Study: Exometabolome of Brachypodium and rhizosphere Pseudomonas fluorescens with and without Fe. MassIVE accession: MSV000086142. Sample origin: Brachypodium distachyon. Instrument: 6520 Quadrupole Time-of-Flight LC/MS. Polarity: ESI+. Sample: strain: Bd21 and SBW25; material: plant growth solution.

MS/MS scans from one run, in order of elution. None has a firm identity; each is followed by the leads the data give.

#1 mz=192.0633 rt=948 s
strong (>30%): 56.9647 65.0379 [C5H5+] 93.0320 [C6H5O+] 116.9380 121.0279 [C7H5O2+]
medium (5-30%): 72.9579 74.0135 76.0156 77.0373 [C6H5+] 84.9611
Best ion formula, uncertain: C10H10NO3+. A better scan would help confirm this.

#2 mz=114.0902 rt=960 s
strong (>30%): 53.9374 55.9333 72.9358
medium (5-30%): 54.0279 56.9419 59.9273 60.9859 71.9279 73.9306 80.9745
Best ion formula, uncertain: C6H12NO+. Some main peaks are unassigned, so the spectrum may be mixed.

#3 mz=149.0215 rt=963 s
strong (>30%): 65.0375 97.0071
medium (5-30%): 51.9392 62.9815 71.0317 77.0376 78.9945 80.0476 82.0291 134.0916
Ion formula C8H5O3+; adduct and structure open. A better scan would help confirm this. Some main peaks are unassigned, so the spectrum may be mixed.

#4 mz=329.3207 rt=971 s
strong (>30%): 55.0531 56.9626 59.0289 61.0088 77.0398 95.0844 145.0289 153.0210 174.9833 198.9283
Low-mass fragments fit 95.0844 C7H11+, 55.0531 C4H7+. Formula: undetermined. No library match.

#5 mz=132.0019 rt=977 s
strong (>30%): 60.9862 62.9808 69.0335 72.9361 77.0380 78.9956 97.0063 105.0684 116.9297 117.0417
Likely inorganic or metal-containing ion. A better scan would help confirm this.

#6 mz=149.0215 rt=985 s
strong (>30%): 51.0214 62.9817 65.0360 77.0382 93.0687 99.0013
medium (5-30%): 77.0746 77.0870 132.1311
Best ion formula, uncertain: C8H5O3+. A better scan would help confirm this. Some main peaks are unassigned, so the spectrum may be mixed.

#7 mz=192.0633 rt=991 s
strong (>30%): 121.0271 [C7H5O2+]
medium (5-30%): 65.0367 84.9591 91.0539 [C7H7+] 120.0407 135.0419 [C8H7O2+] 138.8946 138.9620 148.9971 162.0537 [C9H8NO2+]
Best ion formula, uncertain: C10H10NO3+.

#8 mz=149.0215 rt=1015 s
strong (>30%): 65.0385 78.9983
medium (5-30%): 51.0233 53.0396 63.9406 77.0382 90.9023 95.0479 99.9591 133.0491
Best ion formula, uncertain: C8H5O3+. A better scan would help confirm this.

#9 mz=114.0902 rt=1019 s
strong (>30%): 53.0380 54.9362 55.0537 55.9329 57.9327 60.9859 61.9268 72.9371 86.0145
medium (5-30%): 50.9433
Ion formula C6H12NO+; adduct and structure open. A better scan would help confirm this. Some main peaks are unassigned, so the spectrum may be mixed.

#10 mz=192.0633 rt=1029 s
strong (>30%): 65.0379 [C5H5+]
medium (5-30%): 66.0420 68.0121 [C3H2NO+] 72.9354 102.0351 118.0397 [C8H6O+•] 121.0270 [C7H5O2+] 130.8969 132.9030 147.9099
Best ion formula, uncertain: C10H10NO3+. A better scan would help confirm this.

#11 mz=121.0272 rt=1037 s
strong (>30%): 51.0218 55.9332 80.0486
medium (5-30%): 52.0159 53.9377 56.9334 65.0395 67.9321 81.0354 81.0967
Best ion formula, uncertain: C7H5O2+. A better scan would help confirm this. Some main peaks are unassigned, so the spectrum may be mixed.

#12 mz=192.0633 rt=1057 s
strong (>30%): 65.0381 [C5H5+] 77.0378 [C6H5+] 102.0316 107.0486 [C7H7O+] 121.0266 [C7H5O2+]
medium (5-30%): 56.9410 89.0362 90.9480 133.0963 135.1004
Best ion formula, uncertain: C10H10NO3+. A better scan would help confirm this.

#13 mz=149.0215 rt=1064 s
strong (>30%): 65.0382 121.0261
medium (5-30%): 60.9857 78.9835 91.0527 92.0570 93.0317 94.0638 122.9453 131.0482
Best ion formula, uncertain: C8H5O3+. Some main peaks are unassigned, so the spectrum may be mixed.

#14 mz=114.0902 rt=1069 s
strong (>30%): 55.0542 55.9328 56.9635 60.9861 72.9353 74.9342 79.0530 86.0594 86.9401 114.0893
Ion C6H12NO+, likely [M+H]+ of C6H11NO; structure open. Some main peaks are unassigned, so the spectrum may be mixed.

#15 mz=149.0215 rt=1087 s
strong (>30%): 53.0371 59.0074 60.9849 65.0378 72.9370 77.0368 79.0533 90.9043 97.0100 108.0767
Best ion formula, uncertain: C8H5O3+. A better scan would help confirm this. Some main peaks are unassigned, so the spectrum may be mixed.

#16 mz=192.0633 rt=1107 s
strong (>30%): 65.0389 [C5H5+] 84.9590 107.0478 [C7H7O+] 121.0271 [C7H5O2+]
medium (5-30%): 53.0382 [C4H5+] 71.9510 79.0510 102.0311 122.0291 165.9937
Best ion formula, uncertain: C10H10NO3+. A better scan would help confirm this.

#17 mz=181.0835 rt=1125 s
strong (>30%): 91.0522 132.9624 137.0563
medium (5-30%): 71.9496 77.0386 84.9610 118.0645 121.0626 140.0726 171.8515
Ion formula C10H13O3+; adduct and structure open. A better scan would help confirm this. Some main peaks are unassigned, so the spectrum may be mixed.

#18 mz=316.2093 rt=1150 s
strong (>30%): 102.0913 [C5H12NO+]
medium (5-30%): 62.0586 [C2H8NO+] 84.0808 [C5H10N+] 91.0529 [C7H7+] 101.0236 123.1144 124.1169 137.0944 [C9H13O+] 298.9689 316.2074 [C16H30NO5+ precursor]
Ion C16H30NO5+, likely [M+H]+ of C16H29NO5; structure open. A better scan would help confirm this.

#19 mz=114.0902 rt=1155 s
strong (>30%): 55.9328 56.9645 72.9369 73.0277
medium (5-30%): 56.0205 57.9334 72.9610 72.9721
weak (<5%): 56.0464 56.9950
Likely inorganic or metal-containing ion.

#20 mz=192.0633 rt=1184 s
strong (>30%): 51.0226 [C4H3+] 65.0373 [C5H5+] 71.9530 77.0379 [C6H5+] 79.0533 [C6H7+] 89.0369 [C7H5+] 91.0544 [C7H7+] 93.0312 121.0292
medium (5-30%): 120.0430 [C7H6NO+]
Best ion formula, uncertain: C10H10NO3+. A better scan would help confirm this.

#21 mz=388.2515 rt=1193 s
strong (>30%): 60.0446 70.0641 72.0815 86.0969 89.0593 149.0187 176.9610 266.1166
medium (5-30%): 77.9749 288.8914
Best ion formula, uncertain: C16H38NO9+. A better scan would help confirm this.

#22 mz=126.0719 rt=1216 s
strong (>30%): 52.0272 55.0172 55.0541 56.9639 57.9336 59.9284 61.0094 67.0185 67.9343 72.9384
Likely inorganic or metal-containing ion. A better scan would help confirm this.

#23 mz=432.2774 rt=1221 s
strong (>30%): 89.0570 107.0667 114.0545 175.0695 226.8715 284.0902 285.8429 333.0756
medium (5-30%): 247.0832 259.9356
Best ion formula, uncertain: C18H42NO10+. A better scan would help confirm this. Some main peaks are unassigned, so the spectrum may be mixed.

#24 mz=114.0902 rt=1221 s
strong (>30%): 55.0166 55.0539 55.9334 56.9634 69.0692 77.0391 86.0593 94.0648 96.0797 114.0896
Ion C6H12NO+, likely [M+H]+ of C6H11NO; structure open.

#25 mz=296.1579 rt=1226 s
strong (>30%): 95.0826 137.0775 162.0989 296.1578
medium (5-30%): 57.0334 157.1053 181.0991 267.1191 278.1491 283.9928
Best ion formula, uncertain: C14H22N3O4+. A better scan would help confirm this.

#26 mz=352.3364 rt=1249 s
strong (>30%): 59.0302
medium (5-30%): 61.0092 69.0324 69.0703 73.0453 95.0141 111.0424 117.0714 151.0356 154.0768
Low-mass fragments fit 69.0703 C5H9+. Formula: undetermined. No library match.

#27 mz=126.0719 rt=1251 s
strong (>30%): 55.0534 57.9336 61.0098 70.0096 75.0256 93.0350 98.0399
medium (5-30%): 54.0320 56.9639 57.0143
Likely inorganic or metal-containing ion. A better scan would help confirm this.

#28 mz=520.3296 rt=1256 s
strong (>30%): 89.0585 [C4H9O2+]
medium (5-30%): 72.0789 74.0614 84.0455 88.0388 102.0547 191.0666 343.1703 363.0114 461.2102
Best ion formula, uncertain: C22H50NO12+.

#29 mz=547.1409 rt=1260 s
strong (>30%): 397.0850 421.0867 [C23H17O8+] 439.1018 451.0985 [C24H19O9+] 469.1098 [C24H21O10+] 481.1093 [C25H21O10+] 494.1096 500.1237 529.1310 [C26H25O12+] 547.1462 [C26H27O13+ precursor]
[M+H-H2O]+ of C26H28O14; probably Schaftoside, O=c1cc(-c2ccc(O)cc2)oc2c(C3OCC(O)C(O)C3O)c(O)c(C3OC(CO)C(O)C(O)C3O)c(O)c12 or a near isomer. Class: Flavonoids.
Possible structures for C26H28O14 [M+H-H2O]+ (probability): Schaftoside, O=c1cc(-c2ccc(O)cc2)oc2c(C3OCC(O)C(O)C3O)c(O)c(C3OC(CO)C(O)C(O)C3O)c(O)c12 (45%) | Isoschaftoside, O=c1cc(-c2ccc(O)cc2)oc2c(C3OC(CO)C(O)C(O)C3O)c(O)c(C3OCC(O)C(O)C3O)c(O)c12 (19%) | Apigenin 6-C-glucoside 8-C-arabinoside, O=c1cc(-c2ccc(O)cc2)oc2c(C3OC(CO)C(O)C3O)c(O)c(C3OC(CO)C(O)C(O)C3O)c(O)c12 (13%) | O=c1c(C2OCC(O)C(O)C2O)c(-c2ccc(O)cc2)oc2cc(O)c(C3OC(CO)C(O)C(O)C3O)c(O)c12 (4%) | O=c1cc(-c2ccc(O)cc2)oc2c(C3OC(CO)C(O)C(O)C3O)c(O)c(C3OC(CO)C(O)C3O)c(O)c12 (4%) | not listed (15%)

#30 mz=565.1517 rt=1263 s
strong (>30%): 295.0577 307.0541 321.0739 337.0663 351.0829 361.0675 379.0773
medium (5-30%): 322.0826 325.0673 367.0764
Ion formula C26H29O14+; adduct and structure open.
